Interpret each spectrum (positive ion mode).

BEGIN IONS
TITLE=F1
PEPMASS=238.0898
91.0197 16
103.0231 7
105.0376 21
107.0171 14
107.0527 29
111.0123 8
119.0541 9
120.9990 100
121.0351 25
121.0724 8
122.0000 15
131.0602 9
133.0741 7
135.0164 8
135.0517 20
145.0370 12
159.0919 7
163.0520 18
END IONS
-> By mass alone: 159.0919 C10H11N2+. No confident formula. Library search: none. It comes off at 160 s.

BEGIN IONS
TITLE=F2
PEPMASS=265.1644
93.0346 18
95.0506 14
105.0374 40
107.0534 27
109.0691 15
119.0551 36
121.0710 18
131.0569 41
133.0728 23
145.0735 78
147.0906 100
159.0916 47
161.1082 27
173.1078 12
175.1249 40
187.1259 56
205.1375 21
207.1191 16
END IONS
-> By mass alone: 159.0916 C10H11N2+. Possible markers: 159.0916 (tryptophan immonium). No confident formula. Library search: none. It comes off at 197 s.

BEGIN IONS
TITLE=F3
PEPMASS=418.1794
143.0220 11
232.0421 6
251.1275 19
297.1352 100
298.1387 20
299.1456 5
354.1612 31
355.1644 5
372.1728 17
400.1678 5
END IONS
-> Precursor loses CH2O2 to 372.1728. Formula candidates: C21H28N3O4S+ (76% of fragment height). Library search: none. It comes off at 211 s.

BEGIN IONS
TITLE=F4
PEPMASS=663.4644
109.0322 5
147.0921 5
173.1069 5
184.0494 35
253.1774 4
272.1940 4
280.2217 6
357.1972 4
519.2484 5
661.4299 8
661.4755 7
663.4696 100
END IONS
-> By mass alone: 173.1069 C11H13N2+, 147.0921 C9H11N2+. No confident formula. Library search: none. It comes off at 342 s.

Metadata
Organism or sample type: Trachymyrmex septentrionalis and its fungal garden
Instrument: impact HD
Material: fungus garden
Latitude and longitude as deposited: 39.78 N, 74.63 W
Extract: dichloromethane:methanol 2:1
Dataset: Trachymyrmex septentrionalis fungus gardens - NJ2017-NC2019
